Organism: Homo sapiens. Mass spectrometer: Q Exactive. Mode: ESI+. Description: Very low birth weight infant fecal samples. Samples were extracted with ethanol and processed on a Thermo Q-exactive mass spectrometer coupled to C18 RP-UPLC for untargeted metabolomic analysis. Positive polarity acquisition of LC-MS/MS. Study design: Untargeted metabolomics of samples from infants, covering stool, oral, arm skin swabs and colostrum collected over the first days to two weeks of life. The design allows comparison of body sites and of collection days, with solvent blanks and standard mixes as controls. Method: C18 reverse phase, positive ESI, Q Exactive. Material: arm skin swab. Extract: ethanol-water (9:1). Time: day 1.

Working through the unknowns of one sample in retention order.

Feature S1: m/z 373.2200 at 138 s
74.0967 [108]
83.0493 [90] <C5H7O+>
95.0855 [215] <C7H11+>
107.0857 [128] <C8H11+>
109.1012 [777] <C8H13+>
119.0855 [411] <C9H11+>
121.1012 [125] <C9H13+>
123.0804 [146] <C8H11O+>
133.1011 [187] <C10H13+>
135.1167 [999] <C10H15+>
136.1202 [127]
137.0960 [166] <C9H13O+>
151.1481 [120] <C11H19+>
175.1481 [574] <C13H19+>
193.1587 [717] <C13H21O+>
194.1619 [111]
211.1692 [826] <C13H23O2+>
212.1725 [116]
Call: Likely formula C19H32O7 ([M+H]+, ion C19H33O7+).
Possible structures for C19H32O7 [M+H]+ (probability): CC1=CC(=O)CC(C)(C)C1CCC(C)OC1OC(CO)C(O)C(O)C1O (0.12) | none of these (0.88)

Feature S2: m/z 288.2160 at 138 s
99.0442 [288] <C5H7O2+>
107.0494 [283] <C7H7O+>
111.0804 [352] <C7H11O+>
125.0596 [656] <C7H9O2+>
126.0631 [497]
149.0961 [753] <C10H13O+>
176.9848 [273]
207.1383 [675] <C13H19O2+>
209.1174 [341]
210.1208 [440]
213.1116 [572]
225.1485 [613] <C13H21O3+>
235.1324 [326]
252.1311 [796]
253.1436 [664]
265.0379 [274]
269.1368 [363]
270.1415 [999]
Call: Best ion formula, uncertain: C15H30NO4+. This scan alone may not settle the call.

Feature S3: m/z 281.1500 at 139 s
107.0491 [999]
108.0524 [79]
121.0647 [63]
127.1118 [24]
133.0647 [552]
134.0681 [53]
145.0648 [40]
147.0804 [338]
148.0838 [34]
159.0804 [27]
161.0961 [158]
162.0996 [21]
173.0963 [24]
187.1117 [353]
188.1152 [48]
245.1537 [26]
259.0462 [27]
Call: Tentative formulas, best first: C14H21N2O4+ (score 0.33, explains 95%).

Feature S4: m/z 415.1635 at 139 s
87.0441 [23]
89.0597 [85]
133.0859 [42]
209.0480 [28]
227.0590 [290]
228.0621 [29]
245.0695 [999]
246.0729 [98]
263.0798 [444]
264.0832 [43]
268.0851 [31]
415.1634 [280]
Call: By mass alone: 89.0597 C4H9O2+. Tentative formulas, best first: C16H33O8P2+ (score 0.09, explains 98%).

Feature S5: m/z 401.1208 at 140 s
59.0608 [34]
74.0965 [44]
89.0596 [46] <C4H9O2+>
95.0492 [42] <C6H7O+>
99.0441 [78] <C5H7O2+>
101.0709 [33]
109.0649 [34] <C7H9O+>
123.0808 [37] <C8H11O+>
127.0753 [68] <C7H11O2+>
149.0598 [59] <C9H9O2+>
165.0915 [41] <C10H13O2+>
183.1014 [51] <C10H15O3+>
204.0394 [66] <C9H9NaO4+•>
245.0699 [41]
337.1608 [34]
349.2009 [43]
383.1650 [138]
401.1206 [999] <C19H22NaO8+ (precursor)>
Call: Likely formula C19H22O8 ([M+Na]+, ion C19H22NaO8+). This scan alone may not settle the call.

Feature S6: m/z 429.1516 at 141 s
73.0286 [120] <C3H5O2+>
80.0546 [97]
87.0441 [105] <C4H7O2+>
89.0598 [385] <C4H9O2+>
99.0439 [57] <C5H7O2+>
102.0676 [63]
103.0391 [96] <C4H7O3+>
109.0648 [48] <C7H9O+>
124.0808 [36]
127.0752 [42] <C7H11O2+>
133.0858 [223] <C6H13O3+>
177.1125 [72] <C8H17O4+>
217.0473 [49] <C10H10NaO4+>
232.0705 [999] <C11H13NaO4+•>
233.0745 [130]
245.0690 [78]
349.2004 [43]
429.1523 [772] <C21H26NaO8+ (precursor)>
Call: Likely formula C21H26O8 ([M+Na]+, ion C21H26NaO8+).
Possible structures for C21H26O8 [M+Na]+ (probability): COc1cc(C(O)C(CO)Oc2c(OC)cc(C=CCO)cc2OC)ccc1O (0.47) | none of these (0.53)

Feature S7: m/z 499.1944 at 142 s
67.9805 [11]
68.0804 [12]
69.0337 [12] <C4H5O+>
73.0289 [17] <C3H5O2+>
87.0442 [115] <C4H7O2+>
89.0596 [168] <C4H9O2+>
95.0856 [13] <C7H11+>
102.0919 [17]
133.0862 [70] <C6H13O3+>
140.0683 [26]
177.1124 [16] <C8H17O4+>
181.0498 [56] <C9H9O4+>
195.9116 [13]
267.1193 [13] <C12H20NaO5+>
354.8803 [14]
424.2469 [18]
469.2501 [32]
499.1961 [999] <C25H32NaO9+ (precursor)>
Call: Likely formula C25H32O9 ([M+Na]+, ion C25H32NaO9+). This ion alone may not settle the call.

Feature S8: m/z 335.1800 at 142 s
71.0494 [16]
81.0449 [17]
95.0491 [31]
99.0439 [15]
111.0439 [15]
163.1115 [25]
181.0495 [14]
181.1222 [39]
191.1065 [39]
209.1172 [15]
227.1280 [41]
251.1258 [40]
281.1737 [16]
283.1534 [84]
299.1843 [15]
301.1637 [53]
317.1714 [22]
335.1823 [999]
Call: By mass alone: 81.0449 C4H5N2+, 71.0494 C4H7O+.

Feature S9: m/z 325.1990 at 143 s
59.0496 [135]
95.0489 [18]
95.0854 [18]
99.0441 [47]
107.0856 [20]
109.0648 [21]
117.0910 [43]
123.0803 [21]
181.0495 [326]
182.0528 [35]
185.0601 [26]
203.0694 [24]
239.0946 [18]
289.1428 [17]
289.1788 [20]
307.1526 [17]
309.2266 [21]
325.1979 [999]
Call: Tentative formulas, best first: C18H29O5+ (score 0.67, explains 68%). If C18H29O5+: main product ions: 289.1788 C18H25O3+, 181.0495 C9H9O4+, 123.0803 C8H11O+, 117.0910 C6H13O2+, 109.0648 C7H9O+, 107.0856 C8H11+, 99.0441 C5H7O2+, 95.0854 C7H11+, 95.0489 C6H7O+, 59.0496 C3H7O+.

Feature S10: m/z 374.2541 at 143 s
99.0440 [234] <C5H7O2+>
109.0649 [123] <C7H9O+>
123.0804 [118] <C8H11O+>
125.0597 [230] <C7H9O2+>
125.0961 [213] <C8H13O+>
153.0911 [200] <C9H13O2+>
163.1122 [115] <C11H15O+>
167.1067 [123] <C10H15O2+>
181.1222 [121] <C11H17O2+>
183.1017 [163] <C10H15O3+>
209.1172 [999]
210.1206 [148]
275.1638 [204] <C17H23O3+>
293.1747 [787] <C17H25O4+>
294.1793 [139]
311.1846 [890] <C17H27O5+>
312.1878 [185]
329.1951 [186] <C17H29O6+>
Call: Likely formula C19H32O6 ([M+NH4]+, ion C19H36NO6+).

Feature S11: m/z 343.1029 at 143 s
69.0338 [35]
81.0337 [71] <C5H5O+>
85.0285 [46] <C4H5O2+>
95.0491 [33]
99.0441 [78] <C5H7O2+>
105.0335 [174] <C7H5O+>
109.0285 [38]
109.0649 [33]
127.0754 [60] <C7H11O2+>
135.0440 [53] <C8H7O2+>
140.0468 [47]
155.0703 [65] <C8H11O3+>
163.0754 [229] <C10H11O2+>
181.0495 [999] <C9H9O4+>
182.0529 [89]
199.0599 [41] <C9H11O5+>
281.1738 [48]
325.0920 [60] <C15H17O8+>
Call: Tentatively COc1cc(C(=O)OCC2OC(O)C(O)C(O)C2O)cc(OC)c1O or a related isomer (C15H20O10, [M+H-H2O]+).
Possible structures (probability): COc1cc(C(=O)OCC2OC(O)C(O)C(O)C2O)cc(OC)c1O as [M+H-H2O]+ (0.52) | Benzoic acid + 1O, 2MeO, O-Hex, COc1cc(C(=O)OC2OC(CO)C(O)C(O)C2O)cc(OC)c1O as [M+H-H2O]+ (0.09) | COc1cc2cc(OC)c1OC1OC(COC2=O)C(O)C(O)C1O as [M+H]+ (0.03) | none of these (0.36)

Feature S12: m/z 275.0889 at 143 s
59.0496 [248] <C3H7O+>
71.0494 [150] <C4H7O+>
86.0601 [246]
95.0855 [209] <C7H11+>
99.0440 [386] <C5H7O2+>
99.0804 [140] <C6H11O+>
107.0491 [386] <C7H7O+>
107.0856 [138] <C8H11+>
119.0855 [204] <C9H11+>
121.0648 [161] <C8H9O+>
137.0961 [222] <C9H13O+>
139.0749 [134] <C8H11O2+>
179.1067 [215] <C11H15O2+>
197.1170 [247]
223.1327 [239]
239.1271 [246]
257.1364 [142]
275.0888 [999] <C13H16NaO5+ (precursor)>
Call: Best ion formula, uncertain: C13H16NaO5+.
Possible structures for C13H16O5 [M+Na]+ (probability): CCOC(=O)C1CC(=O)C(=C(O)C2CC2)C(=O)C1 (0.10) | dimethyl 2-[(4-methoxyphenyl)methyl]propanedioate, COC(=O)C(Cc1ccc(OC)cc1)C(=O)OC (0.05) | 4-methoxy-3-[(4-methoxyphenyl)methyl]-4-oxobutanoic acid, COC(=O)C(CC(=O)O)Cc1ccc(OC)cc1 (0.03) | none of these (0.82)

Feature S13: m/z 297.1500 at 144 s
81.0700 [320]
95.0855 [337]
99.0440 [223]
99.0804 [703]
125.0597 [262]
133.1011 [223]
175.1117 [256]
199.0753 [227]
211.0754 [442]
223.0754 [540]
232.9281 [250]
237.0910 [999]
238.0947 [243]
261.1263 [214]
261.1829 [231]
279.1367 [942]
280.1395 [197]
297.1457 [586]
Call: By mass alone: 133.1011 C10H13+, 125.0597 C7H9O2+, 95.0855 C7H11+, 81.0700 C6H9+.

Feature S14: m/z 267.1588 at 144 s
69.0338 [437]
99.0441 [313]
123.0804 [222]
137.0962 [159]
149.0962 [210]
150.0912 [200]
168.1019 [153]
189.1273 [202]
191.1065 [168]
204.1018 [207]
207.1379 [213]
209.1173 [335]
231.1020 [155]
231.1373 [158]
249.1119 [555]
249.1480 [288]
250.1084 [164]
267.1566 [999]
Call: Neutral losses: H2O to 249.1480, 2 H2O to 231.1373, C2H4O2 to 207.1379. By mass alone: 149.0962 C10H13O+, 137.0962 C9H13O+, 69.0338 C4H5O+.

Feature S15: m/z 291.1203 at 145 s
81.0701 [79] <C6H9+>
85.0650 [54] <C5H9O+>
93.0698 [53] <C7H9+>
95.0853 [47] <C7H11+>
97.0648 [37] <C6H9O+>
99.0440 [90] <C5H7O2+>
107.0855 [67] <C8H11+>
109.0647 [54] <C7H9O+>
119.0855 [42] <C9H11+>
123.0803 [65] <C8H11O+>
125.0960 [79] <C8H13O+>
133.1012 [38] <C10H13+>
145.1013 [54] <C11H13+>
149.0959 [44] <C10H13O+>
163.1114 [54] <C11H15O+>
209.1525 [47]
269.0697 [79]
291.1198 [999] <C14H20NaO5+ (precursor)>
Call: Likely formula C14H20O5 ([M+Na]+, ion C14H20NaO5+).

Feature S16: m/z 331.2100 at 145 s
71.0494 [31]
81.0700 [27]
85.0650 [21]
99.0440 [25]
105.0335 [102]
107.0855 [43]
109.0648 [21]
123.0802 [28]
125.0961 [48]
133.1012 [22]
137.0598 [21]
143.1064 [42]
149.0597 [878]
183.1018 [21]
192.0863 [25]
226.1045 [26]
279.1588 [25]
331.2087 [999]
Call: Best ion formula, uncertain: C15H32NaO6+. This ion alone may not settle the call.

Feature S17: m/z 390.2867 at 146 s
57.0704 [116] <C4H9+>
59.0496 [52] <C3H7O+>
71.0858 [153] <C5H11+>
85.0649 [35]
95.0855 [36]
99.0441 [42] <C5H7O2+>
105.0336 [56] <C7H5O+>
107.0854 [37]
123.0800 [44] <C8H11O+>
125.0961 [65] <C8H13O+>
127.0751 [34]
143.1064 [35]
149.0233 [999] <C8H5O3+>
149.0594 [36]
153.0908 [36]
167.0338 [91] <C8H7O4+>
291.1948 [49] <C18H27O3+>
373.1973 [34]
Call: Best ion formula, uncertain: C20H40NO6+. This scan alone may not settle the call.

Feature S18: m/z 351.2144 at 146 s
59.0496 [10] <C3H7O+>
99.0443 [11] <C5H7O2+>
105.0335 [55] <C7H5O+>
125.0957 [10] <C8H13O+>
149.0597 [19] <C9H9O2+>
167.0679 [12] <C7H12NaO3+>
207.1359 [16] <C11H20NaO2+>
230.0700 [29]
235.0942 [25] <C11H16NaO4+>
251.1250 [14] <C12H20NaO4+>
265.0154 [9]
283.0258 [11]
293.1347 [9] <C14H22NaO5+>
293.1714 [11] <C15H26NaO4+>
333.1663 [27]
333.2038 [56] <C18H30NaO4+>
334.2063 [15]
351.2145 [999] <C18H32NaO5+ (precursor)>
Call: Likely formula C18H32O5 ([M+Na]+, ion C18H32NaO5+).

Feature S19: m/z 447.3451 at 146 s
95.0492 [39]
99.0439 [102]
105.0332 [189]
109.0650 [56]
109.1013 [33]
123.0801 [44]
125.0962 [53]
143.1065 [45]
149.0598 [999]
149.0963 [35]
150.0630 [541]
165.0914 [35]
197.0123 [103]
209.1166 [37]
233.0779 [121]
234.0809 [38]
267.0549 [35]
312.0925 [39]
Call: By mass alone: 125.0962 C8H13O+, 109.0650 C7H9O+.

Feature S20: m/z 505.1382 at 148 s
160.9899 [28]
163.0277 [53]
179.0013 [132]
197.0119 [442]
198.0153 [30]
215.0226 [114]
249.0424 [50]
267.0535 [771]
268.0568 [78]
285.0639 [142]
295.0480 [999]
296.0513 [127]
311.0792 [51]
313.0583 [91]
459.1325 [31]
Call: Tentative formulas, best first: C22H25N4O8S+ (score 0.18, explains 100%).

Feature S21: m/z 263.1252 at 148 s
67.0545 [55] <C5H7+>
109.1012 [106] <C8H13+>
111.0440 [276] <C6H7O2+>
111.0803 [65] <C7H11O+>
135.1167 [56] <C10H15+>
145.1011 [57] <C11H13+>
153.1274 [125] <C10H17O+>
163.1117 [323] <C11H15O+>
164.1152 [58]
173.0960 [72] <C12H13O+>
181.1222 [426] <C11H17O2+>
182.1256 [70]
191.1065 [599] <C12H15O2+>
192.1099 [94]
209.1171 [204] <C12H17O3+>
227.1278 [999] <C12H19O4+>
228.1311 [182]
263.1250 [673] <C13H20NaO4+ (precursor)>
Call: Likely formula C13H20O4 ([M+Na]+, ion C13H20NaO4+). This scan alone may not settle the call.

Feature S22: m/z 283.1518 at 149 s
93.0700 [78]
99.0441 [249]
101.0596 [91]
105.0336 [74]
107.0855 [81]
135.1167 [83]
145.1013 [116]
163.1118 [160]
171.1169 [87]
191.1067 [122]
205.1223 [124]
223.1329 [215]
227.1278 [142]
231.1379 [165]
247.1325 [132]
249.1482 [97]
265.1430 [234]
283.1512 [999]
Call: By mass alone: 171.1169 C13H15+, 145.1013 C11H13+, 107.0855 C8H11+, 93.0700 C7H9+.

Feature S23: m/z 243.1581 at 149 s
81.0700 [473] <C6H9+>
83.0856 [253] <C6H11+>
93.0699 [198] <C7H9+>
95.0855 [207] <C7H11+>
101.0596 [150] <C5H9O2+>
105.0335 [999] <C7H5O+>
109.1014 [173] <C8H13+>
111.0805 [279] <C7H11O+>
123.1167 [936] <C9H15+>
133.1011 [395] <C10H13+>
139.0752 [170] <C8H11O2+>
151.1117 [164] <C10H15O+>
163.0754 [334] <C10H11O2+>
187.1327 [444] <C10H19O3+>
197.0116 [163]
207.1379 [287] <C13H19O2+>
225.1488 [223] <C13H21O3+>
243.1591 [373] <C13H23O4+ (precursor)>
Call: Best ion formula, uncertain: C13H23O4+.

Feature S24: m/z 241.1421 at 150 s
57.0704 [319] <C4H9+>
58.0656 [742]
81.0701 [371] <C6H9+>
83.0493 [999] <C5H7O+>
95.0855 [539] <C7H11+>
99.0441 [691] <C5H7O2+>
101.0597 [301] <C5H9O2+>
109.0647 [306] <C7H9O+>
121.1012 [471] <C9H13+>
123.0804 [415] <C8H11O+>
123.1168 [708] <C9H15+>
125.0961 [545] <C8H13O+>
137.0961 [314] <C9H13O+>
163.0753 [740] <C10H11O2+>
163.1116 [302] <C11H15O+>
181.1220 [357] <C11H17O2+>
223.1332 [557] <C13H19O3+>
241.1426 [336] <C13H21O4+ (precursor)>
Call: Likely formula C13H20O4 ([M+H]+, ion C13H21O4+).

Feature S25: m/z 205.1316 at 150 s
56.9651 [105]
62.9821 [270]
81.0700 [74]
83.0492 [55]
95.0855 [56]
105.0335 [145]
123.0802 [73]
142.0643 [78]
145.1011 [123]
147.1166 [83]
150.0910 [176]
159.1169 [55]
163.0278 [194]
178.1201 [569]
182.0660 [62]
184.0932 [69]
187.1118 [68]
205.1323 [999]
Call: The ion is C10H18N2NaO+. This scan alone may not settle the call.
